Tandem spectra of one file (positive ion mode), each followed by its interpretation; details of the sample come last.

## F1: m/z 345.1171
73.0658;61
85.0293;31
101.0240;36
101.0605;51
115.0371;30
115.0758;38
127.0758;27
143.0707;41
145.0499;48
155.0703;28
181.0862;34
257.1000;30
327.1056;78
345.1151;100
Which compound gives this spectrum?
Fragments: 327.1056 C13H20NaO8+, 145.0499 C6H9O4+, 115.0758 C6H11O2+, 101.0605 C5H9O2+, 101.0240 C4H5O3+, 73.0658 C4H9O+. Best ion formula, uncertain: C13H22NaO9+. Estimated probability 0.68. RT = 221 s

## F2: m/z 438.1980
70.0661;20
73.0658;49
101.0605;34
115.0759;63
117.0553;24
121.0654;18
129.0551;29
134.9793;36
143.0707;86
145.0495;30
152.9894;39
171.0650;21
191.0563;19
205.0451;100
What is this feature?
Best ion formula, uncertain: C18H32NO11+. Another ion of the same compound would help confirm this. Estimated probability 0.65. RT = 221 s

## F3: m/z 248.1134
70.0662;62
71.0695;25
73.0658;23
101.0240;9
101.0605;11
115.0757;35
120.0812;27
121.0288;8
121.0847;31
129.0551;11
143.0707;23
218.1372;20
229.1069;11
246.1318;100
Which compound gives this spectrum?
Low-mass fragments fit 101.0605 C5H9O2+, 73.0658 C4H9O+, 70.0662 C4H8N+. Commonly read as 70.0662 (proline immonium), though other structures fit. RT = 222 s

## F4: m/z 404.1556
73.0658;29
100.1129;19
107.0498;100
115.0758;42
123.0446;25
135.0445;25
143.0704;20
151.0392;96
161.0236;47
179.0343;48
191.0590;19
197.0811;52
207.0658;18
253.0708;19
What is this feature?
Low-mass fragments fit 100.1129 C6H14N+, 73.0658 C4H9O+. Candidate ion formulas, none certain: C17H26NO10+, score 0.66. RT = 222 s

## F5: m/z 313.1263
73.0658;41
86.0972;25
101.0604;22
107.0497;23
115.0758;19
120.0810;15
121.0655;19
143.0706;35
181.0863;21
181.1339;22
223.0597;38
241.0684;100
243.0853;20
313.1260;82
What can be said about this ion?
Mass differences fit C5H8O4 to 181.0863. Low-mass fragments fit 101.0604 C5H9O2+, 86.0972 C5H12N+, 73.0658 C4H9O+. Commonly read as 86.0972 (leucine or isoleucine immonium), though other structures fit. RT = 222 s

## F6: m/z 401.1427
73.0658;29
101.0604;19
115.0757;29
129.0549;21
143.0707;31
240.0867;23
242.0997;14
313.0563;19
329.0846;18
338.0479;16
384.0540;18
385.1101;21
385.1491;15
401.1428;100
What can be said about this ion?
Low-mass fragments fit 101.0604 C5H9O2+, 73.0658 C4H9O+. RT = 222 s

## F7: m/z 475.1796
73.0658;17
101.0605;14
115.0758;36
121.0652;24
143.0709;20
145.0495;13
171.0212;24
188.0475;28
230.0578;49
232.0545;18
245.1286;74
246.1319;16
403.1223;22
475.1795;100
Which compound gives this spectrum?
Low-mass fragments fit 101.0605 C5H9O2+, 73.0658 C4H9O+. RT = 224 s

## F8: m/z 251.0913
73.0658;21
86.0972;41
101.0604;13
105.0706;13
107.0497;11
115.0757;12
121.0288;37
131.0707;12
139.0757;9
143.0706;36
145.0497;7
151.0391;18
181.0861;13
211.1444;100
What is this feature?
Low-mass fragments fit 105.0706 C8H9+, 86.0972 C5H12N+, 73.0658 C4H9O+. Commonly read as 86.0972 (leucine or isoleucine immonium), though other structures fit. RT = 228 s

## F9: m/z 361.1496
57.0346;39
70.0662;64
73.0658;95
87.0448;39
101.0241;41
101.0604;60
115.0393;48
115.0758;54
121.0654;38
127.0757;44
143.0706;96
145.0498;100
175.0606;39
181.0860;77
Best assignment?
Mass differences fit C6H12O6 to 181.0860. Low-mass fragments fit 101.0604 C5H9O2+, 73.0658 C4H9O+, 70.0662 C4H8N+. Commonly read as 70.0662 (proline immonium), though other structures fit. RT = 228 s

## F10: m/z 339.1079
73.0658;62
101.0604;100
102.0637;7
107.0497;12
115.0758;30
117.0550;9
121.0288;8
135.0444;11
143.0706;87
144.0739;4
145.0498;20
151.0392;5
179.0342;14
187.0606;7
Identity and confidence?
Low-mass fragments fit 117.0550 C5H9O3+, 101.0604 C5H9O2+, 73.0658 C4H9O+. Candidate ion formulas, none certain: C16H19O8+, score 0.68; C17H15N4O4+, score 0.18. RT = 228 s

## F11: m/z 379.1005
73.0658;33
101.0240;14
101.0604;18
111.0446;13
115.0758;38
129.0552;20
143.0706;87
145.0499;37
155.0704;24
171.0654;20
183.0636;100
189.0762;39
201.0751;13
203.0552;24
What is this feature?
Low-mass fragments fit 101.0604 C5H9O2+, 101.0240 C4H5O3+, 73.0658 C4H9O+. Candidate ion formulas, none certain: C16H20NaO9+, score 0.19. RT = 229 s

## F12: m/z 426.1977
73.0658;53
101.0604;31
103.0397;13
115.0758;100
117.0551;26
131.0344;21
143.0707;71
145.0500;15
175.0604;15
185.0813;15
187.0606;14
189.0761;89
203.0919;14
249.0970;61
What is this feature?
Low-mass fragments fit 117.0551 C5H9O3+, 101.0604 C5H9O2+, 73.0658 C4H9O+. RT = 230 s

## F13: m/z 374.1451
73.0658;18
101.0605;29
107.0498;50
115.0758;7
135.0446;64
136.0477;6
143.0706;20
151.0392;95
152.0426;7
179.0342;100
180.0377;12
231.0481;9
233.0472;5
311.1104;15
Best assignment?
Low-mass fragments fit 101.0605 C5H9O2+, 73.0658 C4H9O+. Candidate ion formulas, none certain: C13H26N3NaO6P+, score 0.16. RT = 230 s

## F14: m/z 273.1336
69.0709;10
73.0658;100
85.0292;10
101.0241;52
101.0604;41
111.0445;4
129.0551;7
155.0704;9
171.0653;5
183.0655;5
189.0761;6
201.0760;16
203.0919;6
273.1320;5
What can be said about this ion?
Low-mass fragments fit 101.0604 C5H9O2+, 101.0241 C4H5O3+, 73.0658 C4H9O+. Candidate ion formulas, none certain: C13H21O6+, score 0.80. Top candidate: [M+H]+ of C13H20O6. RT = 230 s

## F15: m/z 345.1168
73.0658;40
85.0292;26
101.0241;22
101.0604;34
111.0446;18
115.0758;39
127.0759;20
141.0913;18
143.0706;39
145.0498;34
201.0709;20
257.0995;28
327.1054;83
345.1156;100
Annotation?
Fragments: 327.1054 C13H20NaO8+, 115.0758 C6H11O2+, 73.0658 C4H9O+. Best ion formula, uncertain: C13H22NaO9+. Estimated probability 0.68. RT = 231 s

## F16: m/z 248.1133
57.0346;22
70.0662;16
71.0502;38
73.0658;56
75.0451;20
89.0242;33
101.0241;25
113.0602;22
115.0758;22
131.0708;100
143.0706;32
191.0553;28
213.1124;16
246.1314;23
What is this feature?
Candidate ion formulas, none certain: C10H18NO6+, score 0.69. Top candidate: [M+H]+ of C10H17NO6. Under C10H18NO6+: peaks explained: 131.0708 C6H11O3+, 89.0242 C3H5O3+, 73.0658 C4H9O+, 71.0502 C4H7O+. RT = 232 s

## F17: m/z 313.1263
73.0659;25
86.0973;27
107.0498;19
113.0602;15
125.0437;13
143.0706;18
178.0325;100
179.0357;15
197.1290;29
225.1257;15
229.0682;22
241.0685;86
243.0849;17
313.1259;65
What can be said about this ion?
Low-mass fragments fit 86.0973 C5H12N+, 73.0659 C4H9O+. Commonly read as 86.0973 (leucine or isoleucine immonium), though other structures fit. RT = 233 s

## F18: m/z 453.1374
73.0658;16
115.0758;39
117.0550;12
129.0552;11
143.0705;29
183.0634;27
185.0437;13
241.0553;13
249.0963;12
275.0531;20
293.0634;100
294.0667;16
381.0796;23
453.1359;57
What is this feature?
Low-mass fragments fit 117.0550 C5H9O3+, 73.0658 C4H9O+. Candidate ion formulas, none certain: C19H26NaO11+, score 0.28; C15H26N4O10P+, score 0.09. RT = 233 s

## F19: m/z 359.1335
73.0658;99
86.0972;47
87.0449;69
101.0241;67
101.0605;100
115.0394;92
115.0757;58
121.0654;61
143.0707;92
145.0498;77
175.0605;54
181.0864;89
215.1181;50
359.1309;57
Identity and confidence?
Low-mass fragments fit 115.0394 C5H7O3+, 101.0605 C5H9O2+, 73.0658 C4H9O+. RT = 234 s

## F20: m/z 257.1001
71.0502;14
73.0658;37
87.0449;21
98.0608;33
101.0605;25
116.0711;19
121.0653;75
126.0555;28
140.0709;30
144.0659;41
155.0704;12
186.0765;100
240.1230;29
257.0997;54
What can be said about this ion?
Low-mass fragments fit 101.0605 C5H9O2+, 98.0608 C5H8NO+, 73.0658 C4H9O+. RT = 234 s

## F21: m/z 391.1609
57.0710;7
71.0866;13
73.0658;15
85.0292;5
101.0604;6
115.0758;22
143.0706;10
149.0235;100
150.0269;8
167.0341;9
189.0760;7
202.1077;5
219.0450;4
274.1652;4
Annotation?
Low-mass fragments fit 73.0658 C4H9O+, 71.0866 C5H11+, 57.0710 C4H9+. Candidate ion formulas, none certain: C18H23N4O6+, score 0.25. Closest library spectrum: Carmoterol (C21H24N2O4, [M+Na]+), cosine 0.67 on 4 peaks; too weak to name it. RT = 234 s

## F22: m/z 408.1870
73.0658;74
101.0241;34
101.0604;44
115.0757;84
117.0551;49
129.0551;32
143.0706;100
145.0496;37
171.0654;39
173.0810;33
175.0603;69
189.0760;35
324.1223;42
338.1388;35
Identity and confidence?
Low-mass fragments fit 117.0551 C5H9O3+, 101.0604 C5H9O2+, 73.0658 C4H9O+. Candidate ion formulas, none certain: C17H30NO10+, score 0.56. RT = 234 s

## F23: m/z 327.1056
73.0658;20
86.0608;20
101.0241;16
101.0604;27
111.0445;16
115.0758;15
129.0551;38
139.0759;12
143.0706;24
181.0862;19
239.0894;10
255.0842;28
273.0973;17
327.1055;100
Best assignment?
Low-mass fragments fit 101.0604 C5H9O2+, 86.0608 C4H8NO+, 73.0658 C4H9O+. RT = 236 s

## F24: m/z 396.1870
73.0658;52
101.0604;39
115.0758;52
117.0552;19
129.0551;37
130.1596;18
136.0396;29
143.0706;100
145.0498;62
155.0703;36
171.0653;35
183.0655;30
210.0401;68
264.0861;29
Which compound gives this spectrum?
Low-mass fragments fit 117.0552 C5H9O3+, 101.0604 C5H9O2+, 73.0658 C4H9O+. RT = 236 s

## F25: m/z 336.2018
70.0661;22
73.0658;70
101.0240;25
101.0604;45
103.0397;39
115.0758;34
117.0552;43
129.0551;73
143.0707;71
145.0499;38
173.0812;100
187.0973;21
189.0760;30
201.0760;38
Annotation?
Fragment formulas: 173.0812 C8H13O4+, 129.0551 C6H9O3+. Best ion formula, uncertain: C15H30NO7+. Estimated probability 0.56. RT = 239 s

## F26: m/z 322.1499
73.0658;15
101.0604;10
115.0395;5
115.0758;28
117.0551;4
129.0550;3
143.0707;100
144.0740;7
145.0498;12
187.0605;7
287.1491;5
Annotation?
Best ion formula, uncertain: C13H24NO8+. Estimated probability 0.55. RT = 239 s

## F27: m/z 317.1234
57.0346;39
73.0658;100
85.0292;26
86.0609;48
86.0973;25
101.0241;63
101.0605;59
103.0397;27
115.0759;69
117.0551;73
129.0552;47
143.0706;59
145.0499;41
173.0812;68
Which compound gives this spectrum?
Low-mass fragments fit 117.0551 C5H9O3+, 101.0241 C4H5O3+, 73.0658 C4H9O+. Candidate ion formulas, none certain: C15H17N4O4+, score 0.09. RT = 239 s

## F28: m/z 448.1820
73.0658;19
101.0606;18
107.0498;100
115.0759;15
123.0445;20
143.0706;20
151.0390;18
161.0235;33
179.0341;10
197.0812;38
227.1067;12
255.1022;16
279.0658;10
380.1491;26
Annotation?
Low-mass fragments fit 107.0498 C7H7O+, 101.0606 C5H9O2+, 73.0658 C4H9O+. RT = 240 s

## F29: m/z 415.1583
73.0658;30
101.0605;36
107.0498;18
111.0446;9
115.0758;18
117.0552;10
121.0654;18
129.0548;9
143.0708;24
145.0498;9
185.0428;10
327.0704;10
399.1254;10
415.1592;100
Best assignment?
Low-mass fragments fit 107.0498 C7H7O+, 101.0605 C5H9O2+, 73.0658 C4H9O+. RT = 240 s

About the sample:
Organism: Fusarium fujikuroi
Acquired on: Q Exactive
Treatment: conditioned medium of R. solanacearum ΔrmyA mutant (no ralsolamycin)
Medium: high-nitrogen ICI medium (60 mM NH4NO3)
Material: culture extract
Project: Fusarium
Keywords: Co-Culture 10% ICI 100% ICI
Accession: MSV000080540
